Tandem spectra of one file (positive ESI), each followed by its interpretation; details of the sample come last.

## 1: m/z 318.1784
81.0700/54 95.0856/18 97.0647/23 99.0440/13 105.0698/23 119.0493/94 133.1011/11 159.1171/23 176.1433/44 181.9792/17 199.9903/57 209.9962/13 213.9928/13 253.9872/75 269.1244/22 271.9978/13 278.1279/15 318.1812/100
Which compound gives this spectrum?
Low-mass fragments fit 159.1171 C12H15+, 133.1011 C10H13+, 105.0698 C8H9+, 99.0440 C5H7O2+, 97.0647 C6H9O+, 95.0856 C7H11+, 81.0700 C6H9+. Elutes at 221 s.

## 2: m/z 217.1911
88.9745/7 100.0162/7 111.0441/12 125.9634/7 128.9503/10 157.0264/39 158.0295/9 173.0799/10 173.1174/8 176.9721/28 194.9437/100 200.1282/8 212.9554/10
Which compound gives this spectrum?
Tentative composition C11H25N2O2+. This ion alone may not settle the call. Elutes at 159 s.

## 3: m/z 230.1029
56.9654/8 70.0652/6[C4H8N+] 84.9598/40 97.9827/7 100.9910/7 109.0649/14[C7H9O+] 119.0022/6 127.0753/7[C7H11O2+] 128.9510/12 137.0598/100[C8H9O2+ (loss of C2H7NO3)] 146.9609/12 155.0695/8[C8H11O3+ (loss of C2H5NO2)] 161.9618/8 167.0713/8[C9H11O3+ (loss of CH5NO2)] 179.0231/15 184.0967/41[C9H14NO3+ (loss of CH2O2)] 192.9107/14 212.0926/15[C10H14NO4+ (loss of H2O)]
What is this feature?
Tentatively the lipid FA 8:2;O2 amide of glycine (C10H15NO5, [M+H]+). Elutes at 86 s.

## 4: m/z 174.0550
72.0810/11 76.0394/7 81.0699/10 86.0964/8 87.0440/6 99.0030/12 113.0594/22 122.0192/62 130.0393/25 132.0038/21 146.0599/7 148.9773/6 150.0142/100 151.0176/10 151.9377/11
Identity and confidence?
The ion is C10H8NO2+. This scan alone may not settle the call. Much of the strong signal is not assigned to this ion. Elutes at 152 s.

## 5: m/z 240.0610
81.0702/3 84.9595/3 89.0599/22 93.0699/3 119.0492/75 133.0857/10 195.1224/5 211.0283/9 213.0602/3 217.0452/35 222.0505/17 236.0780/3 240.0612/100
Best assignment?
Precursor loses H2O to 222.0505. Low-mass fragments fit 133.0857 C6H13O3+, 89.0599 C4H9O2+. Commonly read as 89.0599 (polyethylene glycol unit), though other structures fit. Elutes at 222 s.

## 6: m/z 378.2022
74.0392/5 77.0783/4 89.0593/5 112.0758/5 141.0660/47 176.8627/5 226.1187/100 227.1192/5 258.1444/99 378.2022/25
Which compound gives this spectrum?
Ranked ion formulas (unconfirmed): C19H28N3O5+ (score 0.63, explains 75%). If right, neutral C19H27N3O5, [M+H]+. Under C19H28N3O5+: peaks explained: 258.1444 C11H20N3O4+, 226.1187 C10H16N3O3+, 141.0660 C6H9N2O2+, 112.0758 C6H10NO+. Elutes at 211 s.

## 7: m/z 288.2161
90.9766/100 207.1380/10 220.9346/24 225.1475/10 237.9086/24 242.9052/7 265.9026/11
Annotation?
Likely inorganic or metal-containing ion. Elutes at 178 s.

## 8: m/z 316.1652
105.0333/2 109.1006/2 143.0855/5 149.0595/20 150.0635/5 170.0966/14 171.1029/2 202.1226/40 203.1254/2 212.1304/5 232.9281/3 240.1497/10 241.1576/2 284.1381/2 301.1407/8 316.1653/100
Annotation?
Ranked ion formulas (unconfirmed): C17H22N3O3+ (score 0.75, explains 65%). If right, neutral C17H21N3O3, [M+H]+. Under C17H22N3O3+: fragment formulas: 240.1497 C15H18N3+, 202.1226 C13H16NO+, 170.0966 C12H12N+, 149.0595 C9H9O2+, 143.0855 C11H11+, 109.1006 C8H13+, 105.0333 C7H5O+. Elutes at 224 s.

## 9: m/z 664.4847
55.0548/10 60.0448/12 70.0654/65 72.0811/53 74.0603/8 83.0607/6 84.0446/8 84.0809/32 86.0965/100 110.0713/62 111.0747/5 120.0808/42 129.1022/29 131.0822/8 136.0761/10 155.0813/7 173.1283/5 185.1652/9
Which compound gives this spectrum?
Low-mass fragments fit 155.0813 C7H11N2O2+, 136.0761 C8H10NO+, 129.1022 C6H13N2O+, 120.0808 C8H10N+, 110.0713 C5H8N3+, 86.0965 C5H12N+, 84.0809 C5H10N+, 84.0446 C4H6NO+, 83.0607 C4H7N2+, 74.0603 C3H8NO+, 72.0811 C4H10N+, 70.0654 C4H8N+, 60.0448 C2H6NO+, 55.0548 C4H7+. Commonly read as 120.0808 (phenylalanine immonium), 110.0713 (histidine immonium), 86.0965 (leucine or isoleucine immonium), though other structures fit. Elutes at 264 s.

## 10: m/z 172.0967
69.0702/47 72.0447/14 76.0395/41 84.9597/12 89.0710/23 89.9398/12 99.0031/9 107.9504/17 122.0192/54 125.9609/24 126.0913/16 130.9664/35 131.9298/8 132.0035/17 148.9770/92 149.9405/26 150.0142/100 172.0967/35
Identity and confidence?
Tentative composition C8H14NO3+. Much of the strong signal is not assigned to this ion. Elutes at 121 s.

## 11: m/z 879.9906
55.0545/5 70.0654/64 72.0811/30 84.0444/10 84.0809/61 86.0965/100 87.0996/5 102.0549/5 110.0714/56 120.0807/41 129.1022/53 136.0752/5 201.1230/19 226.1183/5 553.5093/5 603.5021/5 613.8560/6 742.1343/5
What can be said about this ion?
Low-mass fragments fit 129.1022 C6H13N2O+, 120.0807 C8H10N+, 110.0714 C5H8N3+, 86.0965 C5H12N+, 84.0809 C5H10N+, 84.0444 C4H6NO+, 72.0811 C4H10N+, 70.0654 C4H8N+, 55.0545 C4H7+. Commonly read as 120.0807 (phenylalanine immonium), 110.0714 (histidine immonium), 86.0965 (leucine or isoleucine immonium), though other structures fit. Elutes at 264 s.

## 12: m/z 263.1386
84.0809/54[C5H10N+] 85.0650/6[C5H9O+] 119.0492/100[C8H7O+] 136.0758/17[C8H10NO+]
Annotation?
Tentative composition C14H19N2O3+. The call may need more than this one scan. Elutes at 239 s.

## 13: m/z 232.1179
76.0395/9[C2H6NO2+] 83.0857/27[C6H11+] 84.9597/54 102.9701/8 111.0805/21[C7H11O+] 140.1071/9[C8H14NO+ (loss of C2H4O4)] 157.0863/24[C8H13O3+ (loss of C2H5NO2)] 158.9280/22 168.1017/58[C9H14NO2+ (loss of CH2O2 + H2O)] 175.0963/100[C8H15O4+ (loss of C2H3NO)] 176.9386/46 186.1123/49[C9H16NO3+ (loss of CH2O2)] 194.9483/10 204.9324/36 208.9541/40 214.1068/33[C10H16NO4+ (loss of H2O)] 214.9180/7 222.9444/11
Identity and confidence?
[M+H]+ of C10H17NO5, probably Suberyl glycine, O=C(O)CCCCCCC(=O)NCC(=O)O. Likely class: Carboxylic acids and derivatives. Elutes at 123 s.
Possible structures for C10H17NO5 [M+H]+ (probability): Suberyl glycine, O=C(O)CCCCCCC(=O)NCC(=O)O: 0.89; not listed: 0.11

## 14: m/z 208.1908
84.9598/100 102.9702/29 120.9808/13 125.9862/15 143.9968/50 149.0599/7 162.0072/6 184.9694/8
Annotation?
Tentative composition C10H26NO3+. The call may need more than this one scan. Much of the strong signal is not assigned to this ion. Elutes at 180 s.

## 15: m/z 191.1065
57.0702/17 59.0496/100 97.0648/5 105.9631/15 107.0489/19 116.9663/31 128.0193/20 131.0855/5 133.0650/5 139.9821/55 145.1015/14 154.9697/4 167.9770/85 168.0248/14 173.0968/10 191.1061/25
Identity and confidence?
Tentative composition C12H15O2+. The call may need more than this one scan. Much of the strong signal is not assigned to this ion. Elutes at 244 s.

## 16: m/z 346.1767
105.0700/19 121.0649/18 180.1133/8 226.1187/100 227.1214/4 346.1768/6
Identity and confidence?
Ranked ion formulas (unconfirmed): C18H24N3O4+ (score 0.14, explains 61%). Low-mass fragments fit 121.0649 C8H9O+, 105.0700 C8H9+. Elutes at 199 s.

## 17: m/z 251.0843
59.0496/32[C3H7O+] 70.0655/67[C4H8N+] 84.9599/4 116.0706/100[C5H10NO2+] 130.0326/5[C5H8NOS+] 136.0216/14[C7H6NS+] 191.0710/5 210.9511/6 228.9134/4 232.9278/5 251.0854/21[precursor]
Annotation?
Tentatively 1-(phenylcarbamothioyl)pyrrolidine-2-carboxylic acid, O=C(O)C1CCCN1C(=S)Nc1ccccc1 (C12H14N2O2S, [M+H]+). Likely class: Carboxylic acids and derivatives. Elutes at 183 s.
Possible structures for C12H14N2O2S [M+H]+ (probability): 1-(phenylcarbamothioyl)pyrrolidine-2-carboxylic acid, O=C(O)C1CCCN1C(=S)Nc1ccccc1: 0.68; not listed: 0.32

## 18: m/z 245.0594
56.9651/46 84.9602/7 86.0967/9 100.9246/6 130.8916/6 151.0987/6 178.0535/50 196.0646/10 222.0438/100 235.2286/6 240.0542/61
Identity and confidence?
Likely calcium adduct ion: CaC11H13N2O2+. Elutes at 163 s.

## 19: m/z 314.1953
71.0497/5[C4H7O+] 84.9598/5 85.0646/6[C5H9O+] 105.0337/12[C7H5O+] 113.0598/8[C6H9O2+] 131.0704/7[C6H11O3+] 149.0598/100[C9H9O2+] 149.0809/7[C6H13O4+] 232.9290/9 250.9382/12 285.8862/5 291.2155/5
Best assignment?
Tentative composition C16H28NO5+. Elutes at 184 s.
Possible structures for C16H24O5 [M+NH4]+ (probability): 2-[2-(2-propan-2-yloxyethoxy)ethoxy]ethyl benzoate, CC(C)OCCOCCOCCOC(=O)c1ccccc1: 0.09; 2-[2-(2-propoxyethoxy)ethoxy]ethyl benzoate, CCCOCCOCCOCCOC(=O)c1ccccc1 (in silico): 0.08; not listed: 0.83

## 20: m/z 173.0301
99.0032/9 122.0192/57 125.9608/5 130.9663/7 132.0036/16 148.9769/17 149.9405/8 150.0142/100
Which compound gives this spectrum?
Likely inorganic or metal-containing ion. This scan alone may not settle the call. Elutes at 180 s.

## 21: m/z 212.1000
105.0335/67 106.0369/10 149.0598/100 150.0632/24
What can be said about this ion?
[M+H]+ of C11H14O4, probably 2-(2-Hydroxyethoxy)ethyl benzoate, O=C(OCCOCCO)c1ccccc1. The selected precursor is its M+1 isotope peak. Elutes at 206 s.

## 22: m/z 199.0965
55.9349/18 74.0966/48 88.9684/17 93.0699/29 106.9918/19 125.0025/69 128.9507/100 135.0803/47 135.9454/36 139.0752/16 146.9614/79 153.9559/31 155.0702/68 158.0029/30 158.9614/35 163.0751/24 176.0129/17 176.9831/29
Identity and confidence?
Ion C10H15O4+, likely [M+H]+ of C10H14O4; structure open. Much of the strong signal is not assigned to this ion. Elutes at 155 s.

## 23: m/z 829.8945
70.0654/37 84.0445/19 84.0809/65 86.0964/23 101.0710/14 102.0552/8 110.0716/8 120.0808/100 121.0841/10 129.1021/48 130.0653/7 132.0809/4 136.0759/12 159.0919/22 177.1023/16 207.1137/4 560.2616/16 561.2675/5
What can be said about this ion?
Low-mass fragments fit 159.0919 C10H11N2+, 136.0759 C8H10NO+, 130.0653 C9H8N+, 129.1021 C6H13N2O+, 120.0808 C8H10N+, 110.0716 C5H8N3+, 102.0552 C4H8NO2+, 101.0710 C4H9N2O+, 86.0964 C5H12N+, 84.0809 C5H10N+, 84.0445 C4H6NO+, 70.0654 C4H8N+. Commonly read as 159.0919 (tryptophan immonium), 120.0808 (phenylalanine immonium), 86.0964 (leucine or isoleucine immonium), though other structures fit. Elutes at 249 s.

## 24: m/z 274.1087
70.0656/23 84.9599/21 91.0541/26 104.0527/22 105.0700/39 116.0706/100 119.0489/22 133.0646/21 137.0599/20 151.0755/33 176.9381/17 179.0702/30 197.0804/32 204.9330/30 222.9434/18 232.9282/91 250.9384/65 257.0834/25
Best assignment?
Precursor loses NH3 to 257.0834. Low-mass fragments fit 137.0599 C8H9O2+, 116.0706 C5H10NO2+, 105.0700 C8H9+, 91.0541 C7H7+, 70.0656 C4H8N+. Commonly read as 91.0541 (benzyl or tropylium), 70.0656 (proline immonium), though other structures fit. Elutes at 140 s.

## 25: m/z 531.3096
126.0219/100[C2H8NO3S+] 227.1438/5[C16H19O+] 235.1478/6 317.2262/7 335.2366/30 353.2471/20 371.2591/5[C24H35O3+] 460.2513/17[C26H38NO4S+ (loss of H9NO3)] 478.2626/33[C26H40NO5S+ (loss of 2 H2O + NH3)] 496.2720/30[C26H42NO6S+ (loss of H2O + NH3)] 497.2793/7
Best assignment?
Tentative composition C26H47N2O7S+. Elutes at 232 s.
Possible structures for C26H43NO7S [M+NH4]+ (probability): CC(CCC(=O)NCCS(=O)(=O)O)C1CCC2C3C(=O)C(O)C4CC(O)CCC4(C)C3CCC12C (in silico): 0.14; not listed: 0.86
